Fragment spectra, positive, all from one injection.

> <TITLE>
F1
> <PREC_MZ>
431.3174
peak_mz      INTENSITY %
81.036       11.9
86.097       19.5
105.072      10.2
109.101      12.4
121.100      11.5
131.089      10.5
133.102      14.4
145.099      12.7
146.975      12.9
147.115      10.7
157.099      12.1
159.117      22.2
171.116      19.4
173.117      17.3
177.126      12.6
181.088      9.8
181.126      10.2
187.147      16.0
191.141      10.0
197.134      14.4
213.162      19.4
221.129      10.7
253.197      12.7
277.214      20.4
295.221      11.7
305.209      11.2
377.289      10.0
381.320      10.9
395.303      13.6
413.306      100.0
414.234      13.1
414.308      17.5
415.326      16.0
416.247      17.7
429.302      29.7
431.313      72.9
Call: Mass differences fit H2O to 413.306, 3 H2O to 377.289. Low-mass fragments fit 86.097 C5H12N+. Often a marker: 86.097 (leucine or isoleucine immonium); isomers are possible. RT 4.8 min.

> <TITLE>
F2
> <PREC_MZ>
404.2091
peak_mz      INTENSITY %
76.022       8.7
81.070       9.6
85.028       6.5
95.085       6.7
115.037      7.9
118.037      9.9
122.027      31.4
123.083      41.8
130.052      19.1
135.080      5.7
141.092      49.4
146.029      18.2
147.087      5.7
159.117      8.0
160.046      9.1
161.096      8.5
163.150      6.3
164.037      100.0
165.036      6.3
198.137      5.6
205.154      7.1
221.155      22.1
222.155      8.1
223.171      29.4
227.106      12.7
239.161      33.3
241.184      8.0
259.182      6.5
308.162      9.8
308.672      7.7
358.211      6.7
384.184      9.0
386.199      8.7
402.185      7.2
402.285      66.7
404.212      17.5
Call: C19H34NO6S+; most likely C19H33NO6S as [M+H]+. No structure assigned. Confidence 0.78. RT 4.8 min.

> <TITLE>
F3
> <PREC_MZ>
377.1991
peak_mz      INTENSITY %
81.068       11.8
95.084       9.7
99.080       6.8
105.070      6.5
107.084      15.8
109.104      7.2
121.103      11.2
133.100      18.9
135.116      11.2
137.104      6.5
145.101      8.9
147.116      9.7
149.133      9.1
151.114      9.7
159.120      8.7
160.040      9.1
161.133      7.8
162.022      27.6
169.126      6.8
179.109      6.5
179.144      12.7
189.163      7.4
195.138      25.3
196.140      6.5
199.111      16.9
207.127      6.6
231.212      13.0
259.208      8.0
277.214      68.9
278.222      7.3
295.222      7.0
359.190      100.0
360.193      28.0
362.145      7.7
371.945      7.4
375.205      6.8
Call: Mass differences fit H2O to 359.190. Ion formula probably C21H29O6+. This spectrum alone may not be enough to confirm it. RT 4.9 min.

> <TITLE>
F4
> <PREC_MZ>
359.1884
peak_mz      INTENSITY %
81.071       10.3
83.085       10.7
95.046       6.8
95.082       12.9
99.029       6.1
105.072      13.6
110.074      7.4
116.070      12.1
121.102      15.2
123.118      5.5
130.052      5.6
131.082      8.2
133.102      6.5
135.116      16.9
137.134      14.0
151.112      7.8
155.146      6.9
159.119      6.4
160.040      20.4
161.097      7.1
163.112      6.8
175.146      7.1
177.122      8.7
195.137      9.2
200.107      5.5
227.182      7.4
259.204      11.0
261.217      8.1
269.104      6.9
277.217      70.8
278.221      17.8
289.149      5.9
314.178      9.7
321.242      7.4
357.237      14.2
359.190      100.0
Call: Low-mass fragments fit 137.134 C10H17+, 121.102 C9H13+, 116.070 C5H10NO2+, 83.085 C6H11+, 81.071 C6H9+. RT 4.9 min.

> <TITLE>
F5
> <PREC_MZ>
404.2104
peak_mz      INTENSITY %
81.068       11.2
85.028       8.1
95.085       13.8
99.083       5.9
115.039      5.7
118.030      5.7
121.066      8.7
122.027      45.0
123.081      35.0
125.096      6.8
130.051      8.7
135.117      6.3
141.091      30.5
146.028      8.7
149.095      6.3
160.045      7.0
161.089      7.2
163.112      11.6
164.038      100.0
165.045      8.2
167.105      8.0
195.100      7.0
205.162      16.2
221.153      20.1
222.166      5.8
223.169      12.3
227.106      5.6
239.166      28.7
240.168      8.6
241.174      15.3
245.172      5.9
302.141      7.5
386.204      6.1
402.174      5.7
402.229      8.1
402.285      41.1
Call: Ion formula probably C19H34NO6S+. Confidence 0.76. RT 4.9 min.

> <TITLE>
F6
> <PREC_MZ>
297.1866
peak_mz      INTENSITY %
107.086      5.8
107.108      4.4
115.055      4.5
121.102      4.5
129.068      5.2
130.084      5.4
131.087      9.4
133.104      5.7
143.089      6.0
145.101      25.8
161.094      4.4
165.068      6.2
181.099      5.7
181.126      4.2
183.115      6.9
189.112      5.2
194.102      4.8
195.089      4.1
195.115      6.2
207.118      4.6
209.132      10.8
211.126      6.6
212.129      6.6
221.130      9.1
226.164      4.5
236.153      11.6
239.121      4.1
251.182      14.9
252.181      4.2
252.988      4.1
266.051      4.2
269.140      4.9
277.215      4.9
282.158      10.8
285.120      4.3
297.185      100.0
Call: Mass differences fit CH2O2 to 251.182. Ion formula probably C20H25O2+. RT 4.9 min.

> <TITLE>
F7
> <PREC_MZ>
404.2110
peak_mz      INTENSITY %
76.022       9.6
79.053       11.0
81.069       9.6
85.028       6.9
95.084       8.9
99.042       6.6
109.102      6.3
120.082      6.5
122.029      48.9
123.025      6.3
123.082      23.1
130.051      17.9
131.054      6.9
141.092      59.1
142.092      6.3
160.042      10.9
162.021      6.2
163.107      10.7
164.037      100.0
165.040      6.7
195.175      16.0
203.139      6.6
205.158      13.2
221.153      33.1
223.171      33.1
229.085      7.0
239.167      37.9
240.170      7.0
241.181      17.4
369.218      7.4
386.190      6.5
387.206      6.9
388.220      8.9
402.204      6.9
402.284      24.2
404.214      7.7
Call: Ion formula probably C19H34NO6S+. This scan alone may not settle the call. Confidence 0.83. RT 4.9 min.

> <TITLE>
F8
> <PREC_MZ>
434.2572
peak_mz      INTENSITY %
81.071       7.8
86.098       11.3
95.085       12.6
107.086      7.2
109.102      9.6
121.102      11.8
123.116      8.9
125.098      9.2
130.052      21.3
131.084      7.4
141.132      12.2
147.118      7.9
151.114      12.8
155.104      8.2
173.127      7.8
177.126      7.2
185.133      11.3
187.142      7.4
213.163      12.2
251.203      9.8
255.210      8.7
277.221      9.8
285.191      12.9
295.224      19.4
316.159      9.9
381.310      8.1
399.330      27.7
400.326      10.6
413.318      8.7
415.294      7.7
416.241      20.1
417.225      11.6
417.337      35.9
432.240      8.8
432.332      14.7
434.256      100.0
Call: Low-mass fragments fit 125.098 C8H13O+, 121.102 C9H13+, 109.102 C8H13+, 86.098 C5H12N+, 81.071 C6H9+. Often a marker: 86.098 (leucine or isoleucine immonium); isomers are possible. RT 4.9 min.

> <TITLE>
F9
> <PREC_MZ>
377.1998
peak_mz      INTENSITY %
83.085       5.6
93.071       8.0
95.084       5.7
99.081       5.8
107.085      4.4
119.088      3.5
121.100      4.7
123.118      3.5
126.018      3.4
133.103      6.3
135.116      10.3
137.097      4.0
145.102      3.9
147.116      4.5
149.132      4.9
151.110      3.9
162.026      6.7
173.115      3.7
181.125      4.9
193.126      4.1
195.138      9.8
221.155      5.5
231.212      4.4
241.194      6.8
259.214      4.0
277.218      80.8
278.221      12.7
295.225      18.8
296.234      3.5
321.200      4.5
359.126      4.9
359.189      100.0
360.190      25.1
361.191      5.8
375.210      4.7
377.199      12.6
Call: Mass differences fit H2O to 359.189. Tentatively CNCC(O)c1ccc(Cl)c(C(=O)NCC23CC4CC(CC(C4)C2)C3)c1 (C21H29ClN2O2, [M+H]+). This scan alone may not settle the call. Confidence 0.60. RT 4.9 min.
Possible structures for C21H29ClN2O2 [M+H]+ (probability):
- 60% CNCC(O)c1ccc(Cl)c(C(=O)NCC23CC4CC(CC(C4)C2)C3)c1
- 40% not listed

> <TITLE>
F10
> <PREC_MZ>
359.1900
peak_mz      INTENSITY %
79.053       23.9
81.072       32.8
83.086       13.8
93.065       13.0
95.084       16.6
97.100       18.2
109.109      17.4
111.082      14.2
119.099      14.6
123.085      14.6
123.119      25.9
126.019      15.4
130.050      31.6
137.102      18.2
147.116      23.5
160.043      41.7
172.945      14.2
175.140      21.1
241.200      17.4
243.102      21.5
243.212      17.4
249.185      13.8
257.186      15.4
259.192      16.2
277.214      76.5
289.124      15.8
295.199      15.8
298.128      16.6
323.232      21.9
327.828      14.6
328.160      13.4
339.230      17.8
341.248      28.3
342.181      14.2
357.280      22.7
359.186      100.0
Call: Low-mass fragments fit 126.019 C5H4NO3+, 97.100 C7H13+, 83.086 C6H11+, 81.072 C6H9+. RT 4.9 min.

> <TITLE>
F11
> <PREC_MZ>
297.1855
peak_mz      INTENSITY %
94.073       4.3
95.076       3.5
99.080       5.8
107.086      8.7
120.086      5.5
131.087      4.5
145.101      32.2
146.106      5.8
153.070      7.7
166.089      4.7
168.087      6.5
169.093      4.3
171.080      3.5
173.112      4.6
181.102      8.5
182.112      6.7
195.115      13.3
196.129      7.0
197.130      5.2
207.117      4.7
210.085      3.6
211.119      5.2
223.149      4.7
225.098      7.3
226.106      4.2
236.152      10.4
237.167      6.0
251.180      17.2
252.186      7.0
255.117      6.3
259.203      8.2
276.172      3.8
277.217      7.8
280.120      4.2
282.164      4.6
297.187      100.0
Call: Mass differences fit CH2O2 to 251.180. RT 4.9 min.

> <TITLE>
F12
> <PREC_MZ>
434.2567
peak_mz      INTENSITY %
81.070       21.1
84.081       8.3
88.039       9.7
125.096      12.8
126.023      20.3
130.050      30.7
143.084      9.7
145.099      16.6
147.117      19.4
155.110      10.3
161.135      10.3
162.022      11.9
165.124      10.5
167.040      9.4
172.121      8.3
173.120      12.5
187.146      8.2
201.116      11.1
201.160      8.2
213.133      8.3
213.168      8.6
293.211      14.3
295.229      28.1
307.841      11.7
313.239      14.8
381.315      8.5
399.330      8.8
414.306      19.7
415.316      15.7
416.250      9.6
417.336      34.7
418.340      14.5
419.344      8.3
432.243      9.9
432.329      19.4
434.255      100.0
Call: Low-mass fragments fit 88.039 C3H6NO2+, 84.081 C5H10N+, 81.070 C6H9+. Often a marker: 84.081 (lysine or pipecolate immonium); isomers are possible. RT 4.9 min.

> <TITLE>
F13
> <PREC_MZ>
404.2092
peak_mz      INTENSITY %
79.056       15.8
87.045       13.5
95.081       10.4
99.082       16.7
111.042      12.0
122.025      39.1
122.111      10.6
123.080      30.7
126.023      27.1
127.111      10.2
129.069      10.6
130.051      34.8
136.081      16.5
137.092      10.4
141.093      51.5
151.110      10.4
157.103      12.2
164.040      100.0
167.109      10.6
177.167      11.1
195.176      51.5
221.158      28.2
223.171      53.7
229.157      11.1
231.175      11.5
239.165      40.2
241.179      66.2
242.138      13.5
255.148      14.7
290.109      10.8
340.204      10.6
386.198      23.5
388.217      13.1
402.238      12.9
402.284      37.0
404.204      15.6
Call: Mass differences fit H2O to 386.198. Ion formula probably C19H34NO6S+. This scan alone may not settle the call. Confidence 0.84. RT 4.9 min.

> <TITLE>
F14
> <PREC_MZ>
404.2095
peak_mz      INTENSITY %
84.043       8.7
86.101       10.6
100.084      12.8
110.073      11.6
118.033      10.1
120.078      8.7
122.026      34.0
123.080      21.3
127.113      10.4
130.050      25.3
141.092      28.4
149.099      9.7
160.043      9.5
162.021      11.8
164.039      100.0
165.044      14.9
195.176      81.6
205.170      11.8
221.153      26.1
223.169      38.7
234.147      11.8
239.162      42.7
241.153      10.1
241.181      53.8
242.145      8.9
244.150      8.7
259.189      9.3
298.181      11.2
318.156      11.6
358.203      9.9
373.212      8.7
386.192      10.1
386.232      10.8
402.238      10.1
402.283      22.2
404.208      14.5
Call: Ion formula probably C19H34NO6S+. This scan alone may not settle the call. Confidence 0.78. RT 5.0 min.

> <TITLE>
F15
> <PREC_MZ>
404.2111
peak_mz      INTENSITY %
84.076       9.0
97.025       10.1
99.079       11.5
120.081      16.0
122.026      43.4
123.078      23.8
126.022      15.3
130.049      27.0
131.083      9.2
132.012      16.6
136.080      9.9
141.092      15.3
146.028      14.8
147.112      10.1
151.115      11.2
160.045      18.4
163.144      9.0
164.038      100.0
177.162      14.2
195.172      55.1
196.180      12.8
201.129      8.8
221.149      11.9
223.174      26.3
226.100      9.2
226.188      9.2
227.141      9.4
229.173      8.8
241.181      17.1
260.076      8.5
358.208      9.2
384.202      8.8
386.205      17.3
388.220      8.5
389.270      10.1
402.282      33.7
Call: Ion formula probably C19H34NO6S+. Confidence 0.57. RT 5.0 min.

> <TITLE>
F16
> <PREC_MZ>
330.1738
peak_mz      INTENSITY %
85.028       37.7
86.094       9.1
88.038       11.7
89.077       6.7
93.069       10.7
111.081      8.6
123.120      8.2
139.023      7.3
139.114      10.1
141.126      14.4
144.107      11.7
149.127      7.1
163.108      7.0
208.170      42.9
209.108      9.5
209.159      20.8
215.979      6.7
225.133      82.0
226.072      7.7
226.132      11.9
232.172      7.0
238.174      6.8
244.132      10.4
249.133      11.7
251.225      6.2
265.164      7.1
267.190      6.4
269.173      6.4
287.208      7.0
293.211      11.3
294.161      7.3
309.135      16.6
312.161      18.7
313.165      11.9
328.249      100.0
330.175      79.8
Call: Ion formula probably C16H28NO4S+. Confidence 0.70. RT 5.0 min.

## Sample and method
Source: Mus musculus
Acquired on: maXis
Preparation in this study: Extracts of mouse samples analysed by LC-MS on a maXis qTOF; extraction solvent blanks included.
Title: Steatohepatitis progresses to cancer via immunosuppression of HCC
